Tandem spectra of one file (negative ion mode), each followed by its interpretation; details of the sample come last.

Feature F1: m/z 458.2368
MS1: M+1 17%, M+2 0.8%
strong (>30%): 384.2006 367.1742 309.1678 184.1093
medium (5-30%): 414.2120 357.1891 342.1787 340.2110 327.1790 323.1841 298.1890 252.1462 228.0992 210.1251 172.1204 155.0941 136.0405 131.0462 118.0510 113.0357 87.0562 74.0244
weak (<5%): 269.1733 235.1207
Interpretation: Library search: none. Candidate ion formulas, none certain: C18H32N7O7- (score 0.22, explains 100%). Losses from the precursor: C3H9NO2 to 367.1742. Low-mass fragments fit 172.1204 C6H14N5O-, 155.0941 C6H11N4O-, 118.0510 C4H8NO3-, 113.0357 C4H5N2O2-, 87.0562 C3H7N2O-, 74.0244 C2H4NO2-. Commonly read as 74.0244 (glycinate), though other structures fit. Retention time: 1224 s.

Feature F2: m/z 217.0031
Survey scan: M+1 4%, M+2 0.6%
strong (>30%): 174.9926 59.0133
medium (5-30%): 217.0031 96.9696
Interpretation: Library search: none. Candidate ion formulas, none certain: C4H11O6P2- (score 0.42, explains 93%). Losses from the precursor: C2H2O to 174.9926. Low-mass fragments fit 59.0133 C2H3O2-. Retention time: 1300 s.

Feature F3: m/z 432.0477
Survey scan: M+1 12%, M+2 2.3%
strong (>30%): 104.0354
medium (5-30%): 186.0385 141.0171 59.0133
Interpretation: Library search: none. No confident formula. Low-mass fragments fit 104.0354 C3H6NO3-, 59.0133 C2H3O2-. Retention time: 1080 s.

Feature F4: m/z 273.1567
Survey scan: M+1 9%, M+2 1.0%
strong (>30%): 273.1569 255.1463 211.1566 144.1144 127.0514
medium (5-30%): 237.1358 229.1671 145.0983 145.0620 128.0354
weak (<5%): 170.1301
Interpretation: Tentatively Lys-Gln, NCCCCC(N)C(=O)NC(CCC(N)=O)C(=O)O or a related isomer (C11H22N4O4, [M-H]-). Retention time: 1241 s.
Possible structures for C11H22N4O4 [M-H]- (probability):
Lys-Gln, NCCCCC(N)C(=O)NC(CCC(N)=O)C(=O)O (0.64)
something else (0.36)
Fragment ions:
127.0514 = C5H7N2O2-
128.0354 = C5H6NO3-
144.1144 = C6H14N3O-
145.0620 = C5H9N2O3-
145.0983 = C6H13N2O2-
170.1301 = C8H16N3O-
211.1566 = C10H19N4O- loss of CH2O3
229.1671 = C10H21N4O2- loss of CO2
237.1358 = C11H17N4O2- loss of 2 H2O
255.1463 = C11H19N4O3- loss of H2O
273.1569 = C11H21N4O4- precursor

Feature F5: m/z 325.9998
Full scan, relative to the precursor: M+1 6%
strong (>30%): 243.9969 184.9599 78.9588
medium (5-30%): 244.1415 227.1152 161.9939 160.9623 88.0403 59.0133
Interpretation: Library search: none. No confident formula. Low-mass fragments fit 88.0403 C3H6NO2-, 59.0133 C2H3O2-. Retention time: 1194 s.

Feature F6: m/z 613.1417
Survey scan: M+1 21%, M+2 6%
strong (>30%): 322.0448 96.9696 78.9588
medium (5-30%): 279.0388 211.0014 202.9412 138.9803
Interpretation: Likely CMP-N-acetyl-beta-neuraminate, CC(=O)NC1C(O)CC(OP(=O)(O)OCC2OC(n3ccc(N)nc3=O)C(O)C2O)(C(=O)O)OC1C(O)C(O)CO (C20H31N4O16P, [M-H]-). Class: Pyrimidine nucleotides. Retention time: 1094 s.
Possible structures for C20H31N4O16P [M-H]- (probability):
CMP-N-acetyl-beta-neuraminate, CC(=O)NC1C(O)CC(OP(=O)(O)OCC2OC(n3ccc(N)nc3=O)C(O)C2O)(C(=O)O)OC1C(O)C(O)CO (0.75)
something else (0.25)
Fragment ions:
78.9588 = O3P- metaphosphate
96.9696 = H2O4P- dihydrogen phosphate
138.9803 = C2H4O5P-
211.0014 = C5H8O7P-
279.0388 = C8H12N2O7P-
322.0448 = C9H13N3O8P- (piece *OP(=O)(O)OCC1OC(n2ccc(N)nc2=O)C(O)C1O)

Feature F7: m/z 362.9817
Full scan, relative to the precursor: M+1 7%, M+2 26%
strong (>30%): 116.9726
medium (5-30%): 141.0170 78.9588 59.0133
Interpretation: Reads as salt cluster ion (C8H12O8ClNa4-). Retention time: 1181 s.

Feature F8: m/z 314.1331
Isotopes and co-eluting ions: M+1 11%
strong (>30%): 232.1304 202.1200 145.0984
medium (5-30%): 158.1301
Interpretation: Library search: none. No confident formula. Low-mass fragments fit 158.1301 C7H16N3O-, 145.0984 C6H13N2O2-. Retention time: 1195 s.

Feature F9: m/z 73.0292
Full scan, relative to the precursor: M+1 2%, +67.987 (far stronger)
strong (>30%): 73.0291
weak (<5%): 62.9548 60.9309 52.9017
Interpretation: Ion formula C3H5O2-; adduct and structure open. May be an in-source fragment. Retention time: 1234 s.

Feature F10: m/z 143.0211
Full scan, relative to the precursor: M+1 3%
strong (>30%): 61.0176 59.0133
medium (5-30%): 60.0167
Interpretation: Best ion formula, uncertain: C3H3N4O3-. Retention time: 1192 s.

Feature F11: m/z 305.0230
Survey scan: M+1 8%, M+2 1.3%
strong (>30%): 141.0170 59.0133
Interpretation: Reads as salt cluster ion (C8H12O8Na3-). Retention time: 1215 s.

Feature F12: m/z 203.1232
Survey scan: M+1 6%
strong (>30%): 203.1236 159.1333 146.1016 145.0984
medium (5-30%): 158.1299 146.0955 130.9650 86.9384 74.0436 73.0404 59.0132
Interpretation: Ion formula C8H16N3O3-; adduct and structure open. The selected precursor is its M+1 isotope peak. Retention time: 1301 s.

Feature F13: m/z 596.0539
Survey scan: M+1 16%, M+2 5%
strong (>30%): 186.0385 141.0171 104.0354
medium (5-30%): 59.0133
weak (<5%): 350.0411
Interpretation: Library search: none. No confident formula. Low-mass fragments fit 104.0354 C3H6NO3-, 59.0133 C2H3O2-. Retention time: 1084 s.

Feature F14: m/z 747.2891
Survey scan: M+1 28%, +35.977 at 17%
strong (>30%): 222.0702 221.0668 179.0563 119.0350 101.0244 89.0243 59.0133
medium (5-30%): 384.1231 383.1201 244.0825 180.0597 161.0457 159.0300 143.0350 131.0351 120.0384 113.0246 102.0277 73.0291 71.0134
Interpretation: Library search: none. No confident formula. Low-mass fragments fit 161.0457 C6H9O5-, 159.0300 C6H7O5-, 143.0350 C6H7O4-, 131.0351 C5H7O4-, 119.0350 C4H7O4-, 113.0246 C5H5O3-, 101.0244 C4H5O3-, 89.0243 C3H5O3-, 73.0291 C3H5O2-, 71.0134 C3H3O2-, 59.0133 C2H3O2-. Commonly read as 161.0457 (hexose fragment), 89.0243 (lactate), though other structures fit. Retention time: 1217 s.

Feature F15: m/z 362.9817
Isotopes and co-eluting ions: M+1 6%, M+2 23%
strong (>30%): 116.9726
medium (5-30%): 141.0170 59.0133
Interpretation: Reads as salt cluster ion (C8H12O8ClNa4-). Retention time: 1087 s.

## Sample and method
Source: Mus musculus
Instrument: Thermo Exactive Plus Orbitrap
Preparation in this study: BMDMs stimulated 9 h, harvested in cold saline; three-phase chloroform/methanol/water extraction, aqueous phase dried; HILIC amide column, Q Exactive Orbitrap, positive and negative mode, data-dependent MS2.
Genotype: wild type
Time: 9 h
Method: HILIC, negative mode
Material: bone marrow-derived macrophages
Treatment: cystine starvation
Project: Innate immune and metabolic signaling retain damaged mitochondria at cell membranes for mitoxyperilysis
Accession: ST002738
